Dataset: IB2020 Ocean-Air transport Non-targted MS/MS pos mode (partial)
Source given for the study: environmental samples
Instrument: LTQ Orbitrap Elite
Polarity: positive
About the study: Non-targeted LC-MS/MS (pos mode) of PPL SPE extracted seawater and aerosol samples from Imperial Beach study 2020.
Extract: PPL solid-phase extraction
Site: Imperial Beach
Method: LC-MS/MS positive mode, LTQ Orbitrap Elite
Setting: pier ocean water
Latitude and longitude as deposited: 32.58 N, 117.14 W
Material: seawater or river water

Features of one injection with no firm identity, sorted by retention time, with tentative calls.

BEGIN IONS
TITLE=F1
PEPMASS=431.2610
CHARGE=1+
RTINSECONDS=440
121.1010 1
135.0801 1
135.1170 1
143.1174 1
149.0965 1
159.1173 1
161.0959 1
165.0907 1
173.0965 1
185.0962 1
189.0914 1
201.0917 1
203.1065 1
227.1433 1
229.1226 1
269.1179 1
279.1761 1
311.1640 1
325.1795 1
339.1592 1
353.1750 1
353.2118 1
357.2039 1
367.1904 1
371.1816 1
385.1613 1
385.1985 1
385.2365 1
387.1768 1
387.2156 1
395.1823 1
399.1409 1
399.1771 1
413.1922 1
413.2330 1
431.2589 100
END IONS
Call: Composition C20H40NaO8+; not identified further. This ion alone may not settle the call.

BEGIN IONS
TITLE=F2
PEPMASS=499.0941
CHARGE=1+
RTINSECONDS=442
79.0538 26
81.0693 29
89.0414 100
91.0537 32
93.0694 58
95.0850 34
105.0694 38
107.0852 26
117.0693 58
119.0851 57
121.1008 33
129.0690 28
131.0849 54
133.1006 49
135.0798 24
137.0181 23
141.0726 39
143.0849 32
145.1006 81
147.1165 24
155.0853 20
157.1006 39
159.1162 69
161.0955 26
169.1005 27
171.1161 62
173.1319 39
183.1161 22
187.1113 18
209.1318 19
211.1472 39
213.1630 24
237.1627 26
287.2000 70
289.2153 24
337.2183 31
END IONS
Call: By mass alone: 173.1319 C13H17+, 171.1161 C13H15+, 169.1005 C13H13+, 159.1162 C12H15+, 157.1006 C12H13+, 147.1165 C11H15+, 145.1006 C11H13+, 143.0849 C11H11+, 135.0798 C9H11O+, 133.1006 C10H13+, 131.0849 C10H11+, 129.0690 C10H9+, 121.1008 C9H13+, 119.0851 C9H11+, 117.0693 C9H9+, 107.0852 C8H11+, 105.0694 C8H9+, 95.0850 C7H11+, 93.0694 C7H9+, 91.0537 C7H7+, 81.0693 C6H9+, 79.0538 C6H7+. Commonly read as 91.0537 (benzyl or tropylium), though other structures fit. No formula scored well. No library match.

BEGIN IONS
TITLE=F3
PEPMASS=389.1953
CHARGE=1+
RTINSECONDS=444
121.1011 3 C9H13+
137.0593 2 C8H9O2+
187.1117 2 C13H15O+
219.1013 3 C13H15O3+
225.1268 2 C16H17O+
243.1373 2 C16H19O2+
245.1524 3 C16H21O2+
251.1420 2 C18H19O+
255.1011 2 C16H15O3+
255.1373 3 C17H19O2+
269.1545 3
283.1328 5
283.1681 3 C19H23O2+
287.1632 2 C18H23O3+
293.1527 3 C20H21O2+ (loss of C2H8O4)
297.1483 4
297.1838 3 C20H25O2+ (loss of C2H4O4)
301.1419 3 C18H21O4+ (loss of C4H8O2)
311.1282 3
311.1635 4 C20H23O3+ (loss of C2H6O3)
315.1587 4
325.1781 6 C21H25O3+ (loss of CH2O2 + H2O)
325.2150 3
329.1386 4
329.1739 9 C20H25O4+ (loss of C2H4O2)
343.1894 7 C21H27O4+ (loss of CH2O2)
345.1647 3
345.2028 3
347.1819 4
353.1741 3 C22H25O4+ (loss of 2 H2O)
353.2095 3
357.1316 4
357.1674 6 C21H25O5+ (loss of CH4O)
371.1834 10 C22H27O5+ (loss of H2O)
371.2204 5
389.1929 100 C22H29O6+ precursor
END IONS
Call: [M+H]+ of C22H28O6, probably Quassin, COC1=CC(C)C2CC3OC(=O)CC4C(C)=C(OC)C(=O)C(C2(C)C1=O)C34C.
Chance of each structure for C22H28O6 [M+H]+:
Quassin, COC1=CC(C)C2CC3OC(=O)CC4C(C)=C(OC)C(=O)C(C2(C)C1=O)C34C: 0.77
COC1=CC(C)C2CC3OC(=O)C=C4C(C)C5OCOC5C(C43C)C2(C)C1=O: 0.10
none of these: 0.13

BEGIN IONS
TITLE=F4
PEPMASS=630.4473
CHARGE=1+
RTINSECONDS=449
62.9841 5
88.9394 4
98.0962 11 C6H12N+
104.1069 12 C5H14NO+
109.1006 5 C8H13+
121.9285 4
138.9324 4
142.9646 4
147.1911 4
168.1386 13
168.9236 4
184.0738 8 C12H10NO+
196.8543 4
276.1946 7 C17H26NO2+
286.1804 4
304.1908 4
419.7835 5
475.5554 4
497.3373 4
498.3337 4 C34H44NO2+
537.6545 4
567.6157 4
594.3534 6
594.4284 25
601.2708 4
612.4337 71 C36H58N3O5+ (loss of H2O)
630.4460 100 C36H60N3O6+ precursor
END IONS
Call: Likely formula C36H59N3O6 ([M+H]+, ion C36H60N3O6+).
Chance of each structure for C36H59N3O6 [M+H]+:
CCC1C=CCCC2(CC3CCC4C(C(=O)OCCCCCCCCCCCCCC(=O)[O-])C5(CCCC(C)O5)NC(=[N+]34)N2)O1: 0.20
neofolitispate 3, CCC1C=CCCC2(CC3CCC4C(C(=O)OCCCCCCCCCCCCC(=O)OC)C5(CCCC(C)O5)NC(=N2)N34)O1: 0.05
none of these: 0.75

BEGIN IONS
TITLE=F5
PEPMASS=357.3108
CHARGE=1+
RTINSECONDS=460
145.1009 1
240.2313 100 C15H30NO+
255.1384 1
265.1594 1
269.1524 2
279.1366 1
283.1341 1
283.1666 2
297.1491 2
297.1816 2
311.1657 2
311.2015 2
313.1789 1
325.1431 2
339.1586 3
339.1961 4
END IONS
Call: Composition C20H41N2O3+; not identified further. A better scan would help confirm this.
Chance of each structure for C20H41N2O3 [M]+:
CCCCCCCCCCCC(=O)NCCC[N+](C)(C)CC(=O)OC: 0.29
CCCCCCCCCCCC(=O)NCCC[N+](C)(C)CCC(=O)O (in silico): 0.05
CCCCCCCCCCCC(=O)NCCC[N+](C)(C)C(C)C(=O)O (in silico): 0.03
none of these: 0.63

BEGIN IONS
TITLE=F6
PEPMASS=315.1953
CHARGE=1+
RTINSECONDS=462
151.0752 2 C9H11O2+
157.1011 2 C12H13+
159.1166 3 C12H15+
187.1114 2 C13H15O+
195.1165 2 C15H15+
209.1324 3 C16H17+
211.1480 2 C16H19+
213.0907 2 C14H13O2+
213.1270 3 C15H17O+
215.1071 2
217.1217 2 C14H17O2+ (loss of C6H10O)
227.1067 2
227.1418 4 C16H19O+ (loss of C4H8O2)
237.1270 2 C17H17O+ (loss of C3H10O2)
241.1205 4 C16H17O2+ (loss of C4H10O)
241.1587 2
245.1165 2 C15H17O3+ (loss of C5H10)
255.0997 4
255.1365 7 C17H19O2+ (loss of C3H8O)
255.1724 5 C18H23O+ (loss of C2H4O2)
257.1526 2 C17H21O2+ (loss of C3H6O)
259.1328 2
269.1174 2
269.1526 6 C18H21O2+ (loss of C2H6O)
269.1899 5
271.1683 2 C18H23O2+ (loss of C2H4O)
273.1485 2
283.1309 3
283.1683 2 C19H23O2+ (loss of CH4O)
287.1310 2
287.1656 2
287.2006 2
297.1150 2
297.1487 6
297.1849 11
315.1953 100 C20H27O3+ precursor
END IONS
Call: Composition C20H27O3+; not identified further.

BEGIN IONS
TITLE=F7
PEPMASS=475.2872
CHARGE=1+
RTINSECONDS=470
93.0692 1 C7H9+
95.0848 1 C7H11+
105.0693 1 C8H9+
107.0847 1 C8H11+
109.0637 1 C7H9O+
109.1005 2 C8H13+
119.0849 1 C9H11+
121.1003 1 C9H13+
123.0805 1 C8H11O+
131.0847 1 C10H11+
133.1002 1 C10H13+
135.0795 1 C9H11O+
145.1008 1 C11H13+
147.0801 1 C10H11O+
147.1162 1 C11H15+
157.0999 2 C12H13+
159.1163 2 C12H15+
171.1156 2 C13H15+
177.0903 1 C11H13O2+
187.1113 1 C13H15O+
199.1106 1 C14H15O+
213.1252 2
213.1629 2 C16H21+
227.1417 1 C16H19O+
227.1784 1 C17H23+
255.1733 4 C18H23O+
337.1405 1
341.0749 5
355.0887 4
365.1712 1
383.0843 2
397.1949 1
399.1718 1
443.1622 1
457.2136 2
475.2872 100 C22H44NaO9+ precursor
END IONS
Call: Likely formula C22H44O9 ([M+Na]+, ion C22H44NaO9+). This ion alone may not settle the call.

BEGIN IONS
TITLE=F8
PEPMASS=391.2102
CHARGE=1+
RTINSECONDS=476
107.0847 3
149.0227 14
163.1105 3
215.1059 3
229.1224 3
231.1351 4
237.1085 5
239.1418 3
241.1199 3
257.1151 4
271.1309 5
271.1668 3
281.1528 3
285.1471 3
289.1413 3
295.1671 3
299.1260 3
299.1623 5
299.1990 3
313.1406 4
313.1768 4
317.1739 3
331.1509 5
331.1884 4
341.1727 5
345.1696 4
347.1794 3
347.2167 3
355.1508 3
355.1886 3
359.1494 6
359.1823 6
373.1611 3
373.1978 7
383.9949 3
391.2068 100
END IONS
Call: Neutral losses: H2O to 373.1978, CH4O to 359.1823, 2 H2O to 355.1886, C2H4O2 to 331.1884. By mass alone: 163.1105 C11H15O+, 107.0847 C8H11+. No formula scored well. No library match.

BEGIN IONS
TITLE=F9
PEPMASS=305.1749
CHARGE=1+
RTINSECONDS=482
93.0698 9 C7H9+
105.0692 11 C8H9+
107.0855 10 C8H11+
109.1012 9 C8H13+
121.1008 14 C9H13+
125.0956 16 C8H13O+
131.0856 10 C10H11+
133.1004 17 C10H13+
145.1008 11 C11H13+
147.1163 13 C11H15+
157.1017 9
163.0749 48 C10H11O2+
171.1168 11 C13H15+
175.1117 11 C12H15O+
195.1015 12 C11H15O3+
199.1124 9
203.1059 12 C13H15O2+
213.0909 10
213.1280 10
213.1629 26 C16H21+ (loss of C2H4O4)
217.1213 11 C14H17O2+ (loss of C4H8O2)
227.1070 9
227.1424 12 C16H19O+ (loss of C2H6O3)
231.0993 14
231.1359 14 C15H19O2+ (loss of C3H6O2)
231.1727 18 C16H23O+ (loss of C2H2O3)
245.1149 17
245.1521 28 C16H21O2+ (loss of C2H4O2)
247.1304 15
259.1320 10 C16H19O3+ (loss of C2H6O)
259.1681 28 C17H23O2+ (loss of CH2O2)
269.1521 15 C18H21O2+ (loss of 2 H2O)
273.1493 14
287.1641 69
287.2009 13
305.1755 100 C18H25O4+ precursor
END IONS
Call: Composition C18H25O4+; not identified further.

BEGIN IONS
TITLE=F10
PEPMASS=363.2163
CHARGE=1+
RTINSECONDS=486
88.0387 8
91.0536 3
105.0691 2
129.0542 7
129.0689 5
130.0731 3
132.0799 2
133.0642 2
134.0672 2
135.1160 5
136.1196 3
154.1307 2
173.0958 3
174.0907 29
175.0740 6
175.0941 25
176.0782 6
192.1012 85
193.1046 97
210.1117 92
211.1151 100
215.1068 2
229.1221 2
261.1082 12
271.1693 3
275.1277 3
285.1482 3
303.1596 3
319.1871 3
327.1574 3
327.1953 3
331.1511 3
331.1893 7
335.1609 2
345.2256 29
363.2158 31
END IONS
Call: Composition C21H31O5+; not identified further. A better scan would help confirm this. Some main peaks are unassigned, so the spectrum may be mixed.

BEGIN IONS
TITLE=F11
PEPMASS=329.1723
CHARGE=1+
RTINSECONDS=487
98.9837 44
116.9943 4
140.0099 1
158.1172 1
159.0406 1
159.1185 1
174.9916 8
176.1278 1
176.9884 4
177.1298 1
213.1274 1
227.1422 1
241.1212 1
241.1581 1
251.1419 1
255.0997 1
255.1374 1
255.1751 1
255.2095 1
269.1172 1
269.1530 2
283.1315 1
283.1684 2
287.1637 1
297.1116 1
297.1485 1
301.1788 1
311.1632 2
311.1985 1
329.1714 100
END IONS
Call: Formula candidates: C13H30O7P+ 0.41. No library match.

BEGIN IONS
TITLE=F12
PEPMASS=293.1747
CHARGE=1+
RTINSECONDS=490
219.1373 2
219.1734 1
247.1685 6 C16H23O2+ (loss of CH2O2)
275.1635 100 C17H23O3+ (loss of H2O)
293.1741 37 C17H25O4+ precursor
END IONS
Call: Likely formula C17H24O4 ([M+H]+, ion C17H25O4+).

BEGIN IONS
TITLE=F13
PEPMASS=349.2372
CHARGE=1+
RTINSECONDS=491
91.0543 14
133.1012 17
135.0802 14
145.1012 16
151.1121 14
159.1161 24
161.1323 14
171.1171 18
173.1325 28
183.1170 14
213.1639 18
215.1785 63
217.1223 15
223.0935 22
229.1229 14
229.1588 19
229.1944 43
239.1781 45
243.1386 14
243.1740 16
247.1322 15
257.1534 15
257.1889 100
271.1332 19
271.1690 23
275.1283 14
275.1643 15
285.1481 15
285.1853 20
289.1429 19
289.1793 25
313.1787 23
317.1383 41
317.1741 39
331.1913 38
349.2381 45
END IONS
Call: Composition C21H33O4+; not identified further.

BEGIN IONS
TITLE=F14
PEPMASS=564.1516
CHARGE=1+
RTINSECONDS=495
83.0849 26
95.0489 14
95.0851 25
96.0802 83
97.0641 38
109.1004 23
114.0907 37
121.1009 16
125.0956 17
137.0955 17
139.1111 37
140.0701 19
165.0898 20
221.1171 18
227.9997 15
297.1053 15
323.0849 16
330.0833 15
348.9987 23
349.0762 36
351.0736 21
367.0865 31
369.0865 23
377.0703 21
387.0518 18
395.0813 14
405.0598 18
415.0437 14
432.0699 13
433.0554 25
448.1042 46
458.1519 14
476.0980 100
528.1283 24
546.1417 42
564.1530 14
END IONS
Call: Neutral losses: 2 H2O to 528.1283. By mass alone: 140.0701 C7H10NO2+, 139.1111 C9H15O+, 137.0955 C9H13O+, 125.0956 C8H13O+, 121.1009 C9H13+, 114.0907 C6H12NO+, 109.1004 C8H13+, 97.0641 C6H9O+, 96.0802 C6H10N+, 95.0851 C7H11+, 95.0489 C6H7O+, 83.0849 C6H11+. Formula candidates: C20H31NNaO16+ 0.48. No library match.

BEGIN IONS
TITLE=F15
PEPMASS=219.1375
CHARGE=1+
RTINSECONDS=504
145.1003 1 C11H13+ (loss of C3H6O2)
159.0796 1 C11H11O+ (loss of C3H8O)
159.1160 3 C12H15+ (loss of C2H4O2)
163.0745 1 C10H11O2+ (loss of C4H8)
173.1319 1 C13H17+ (loss of CH2O2)
177.0901 2 C11H13O2+ (loss of C3H6)
187.1108 3 C13H15O+ (loss of CH4O)
188.1188 1 C13H16O+•
190.0985 1 C12H14O2+•
191.1053 1 C12H15O2+ (loss of C2H4)
191.1422 2 C13H19O+ (loss of CO)
201.0898 1
201.1264 1 C14H17O+ (loss of H2O)
204.1131 2 C13H16O2+•
219.1364 100 C14H19O2+ precursor
END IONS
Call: Composition C14H19O2+; not identified further. A better scan would help confirm this.

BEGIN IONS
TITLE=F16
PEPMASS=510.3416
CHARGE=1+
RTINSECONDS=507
86.0958 2
104.1063 74 C5H14NO+
105.1094 1
132.1012 21 C6H14NO2+
510.3400 100 C28H48NO7+ precursor
END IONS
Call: Likely LDGCC 18:4, CCC=CCC=CCC=CCC=CCCCCC(=O)OCC(O)COC(OCC[N+](C)(C)C)C(=O)[O-] or a close isomer (C28H47NO7, [M+H]+). Likely class: Fatty Acyls.
Chance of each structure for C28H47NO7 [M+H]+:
LDGCC 18:4, CCC=CCC=CCC=CCC=CCCCCC(=O)OCC(O)COC(OCC[N+](C)(C)C)C(=O)[O-]: 0.78
none of these: 0.22
